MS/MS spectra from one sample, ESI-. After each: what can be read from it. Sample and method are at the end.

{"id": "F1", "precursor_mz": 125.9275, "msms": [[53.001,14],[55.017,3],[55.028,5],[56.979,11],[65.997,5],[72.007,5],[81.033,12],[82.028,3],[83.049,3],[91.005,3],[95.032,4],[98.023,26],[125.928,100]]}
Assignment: No confident match or formula. The spectrum may be mixed. Retention 585 s. Energy setting: 30.

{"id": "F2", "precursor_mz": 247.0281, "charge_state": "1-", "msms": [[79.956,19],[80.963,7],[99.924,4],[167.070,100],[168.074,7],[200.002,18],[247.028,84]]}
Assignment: Tentative composition C9H11O6S-. The call may need more than this one scan. Confidence 0.64. Retention 407 s. Energy setting: 30.
Fragment ions: 247.028: C9H11O6S- precursor; 167.070: C9H11O3- (loss of SO3); 80.963: HO3S- (loss of C9H10O3)

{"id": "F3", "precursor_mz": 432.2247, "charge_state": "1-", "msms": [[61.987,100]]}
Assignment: Candidate ion formulas, none certain: C20H34NO9- (74% of fragment height). Retention 610 s. Energy setting: 30.

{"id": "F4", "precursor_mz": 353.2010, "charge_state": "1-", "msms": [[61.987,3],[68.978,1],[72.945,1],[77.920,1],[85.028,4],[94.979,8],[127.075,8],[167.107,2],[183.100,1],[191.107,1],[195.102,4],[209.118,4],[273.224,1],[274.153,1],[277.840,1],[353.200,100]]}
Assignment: Candidate ion formulas, none certain: C16H33O6S- (75% of fragment height). Retention 651 s. Energy setting: 30.

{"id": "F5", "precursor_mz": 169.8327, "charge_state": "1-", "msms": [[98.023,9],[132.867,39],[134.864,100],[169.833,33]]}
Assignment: Reads as inorganic or metal-containing ion. Confidence 0.80. Retention 618 s. Energy setting: 30.

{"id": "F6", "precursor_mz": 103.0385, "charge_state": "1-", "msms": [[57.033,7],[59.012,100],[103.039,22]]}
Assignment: Ion formula C4H7O3-; adduct and structure open. A better scan would help confirm this. Confidence 0.98. Retention 380 s. Energy setting: 30.
Fragment ions: 103.039: C4H7O3- precursor; 59.012: C2H3O2- (loss of C2H4O); 57.033: C3H5O- (loss of CH2O2)

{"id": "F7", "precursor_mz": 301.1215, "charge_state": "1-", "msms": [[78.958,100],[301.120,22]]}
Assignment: Tentative composition C14H22O5P-. A better scan would help confirm this. Confidence 0.76. Retention 619 s. Energy setting: 30.
Fragment ions: 301.120: C14H22O5P- precursor; 78.958: O3P-

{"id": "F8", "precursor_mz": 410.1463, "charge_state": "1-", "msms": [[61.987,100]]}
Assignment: Candidate ion formulas, none certain: C19H24NO9- (69% of fragment height); C16H28NO9S- (69% of fragment height). Retention 620 s. Energy setting: 30.

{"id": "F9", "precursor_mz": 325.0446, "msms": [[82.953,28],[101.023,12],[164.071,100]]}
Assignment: Candidate ion formulas, none certain: C10H14ClN2O8- (92% of fragment height). Retention 345 s. Energy setting: 30.

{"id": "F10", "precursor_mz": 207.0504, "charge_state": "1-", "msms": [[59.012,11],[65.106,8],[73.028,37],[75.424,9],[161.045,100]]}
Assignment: Ion formula C7H11O7-; adduct and structure open. Confidence 1.00. Retention 545 s. Energy setting: 30.
Fragment ions: 161.045: C6H9O5- (loss of CH2O2); 73.028: C3H5O2- (loss of C4H6O5); 59.012: C2H3O2- (loss of C5H8O5)

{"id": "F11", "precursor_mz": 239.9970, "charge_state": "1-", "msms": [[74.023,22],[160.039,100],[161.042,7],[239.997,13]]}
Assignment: C9H6NO5S-; most likely C9H7NO5S as [M-H]-. No structure assigned. Confidence 0.84. Retention 422 s. Energy setting: 30.
Fragment ions: 239.997: C9H6NO5S- precursor; 160.039: C9H6NO2- (loss of SO3)

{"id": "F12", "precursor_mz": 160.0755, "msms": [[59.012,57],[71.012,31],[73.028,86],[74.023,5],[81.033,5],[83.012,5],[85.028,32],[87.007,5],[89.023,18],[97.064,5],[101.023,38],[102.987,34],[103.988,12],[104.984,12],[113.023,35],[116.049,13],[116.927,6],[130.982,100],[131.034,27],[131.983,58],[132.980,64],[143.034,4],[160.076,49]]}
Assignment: No confident match or formula. Retention 450 s. Energy setting: 30.

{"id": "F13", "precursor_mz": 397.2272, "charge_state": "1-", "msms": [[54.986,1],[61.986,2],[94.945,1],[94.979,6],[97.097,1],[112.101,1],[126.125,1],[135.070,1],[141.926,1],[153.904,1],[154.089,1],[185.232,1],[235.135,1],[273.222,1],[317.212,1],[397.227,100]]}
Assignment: Candidate ion formulas, none certain: C19H33N4O3S- (54% of fragment height). Retention 597 s. Energy setting: 30.

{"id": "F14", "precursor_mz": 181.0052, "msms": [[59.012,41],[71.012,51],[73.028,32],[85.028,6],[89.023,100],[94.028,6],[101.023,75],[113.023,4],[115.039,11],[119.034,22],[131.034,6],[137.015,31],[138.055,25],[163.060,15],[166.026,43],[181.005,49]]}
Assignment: Ion formula C9H6ClO2-; adduct and structure open. The spectrum may be mixed. Retention 387 s. Energy setting: 30.

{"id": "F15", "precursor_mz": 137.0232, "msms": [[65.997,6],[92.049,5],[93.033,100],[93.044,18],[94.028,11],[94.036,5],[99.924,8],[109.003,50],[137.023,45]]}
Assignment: C7H5O3-; most likely C7H6O3 as [M-H]-. No structure assigned. A better scan would help confirm this. Confidence 0.82. The spectrum may be mixed. Retention 672 s. Energy setting: 30.
Ranked candidates for C7H6O3 [M-H]-: 3-hydroxybenzoic acid, O=C(O)c1cccc(O)c1 0.19; Salicylic acid, O=C(O)c1ccccc1O 0.10; 4-Hydroxybenzoic acid, O=C(O)c1ccc(O)cc1 0.06; 3-(furan-3-yl)prop-2-enoic acid, O=C(O)C=Cc1ccoc1 0.04; other 0.61
Fragment ions: 137.023: C7H5O3- precursor; 93.033: C6H5O- (loss of CO2)

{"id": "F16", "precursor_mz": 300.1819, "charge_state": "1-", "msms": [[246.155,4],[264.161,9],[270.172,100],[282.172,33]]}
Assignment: Losses from the precursor: H2O to 282.172, CH2O to 270.172. Retention 537 s. Energy setting: 30.

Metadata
Species: Mus musculus
Acquired on: Thermo Q Exactive Orbitrap
Method: negative mode
Material: kidney
Time: day 21 after surgery
Strain: C57BL/6
Treatment: unilateral ischemia-reperfusion (UIR)
Sample metadata: surgery: UIR
Dataset: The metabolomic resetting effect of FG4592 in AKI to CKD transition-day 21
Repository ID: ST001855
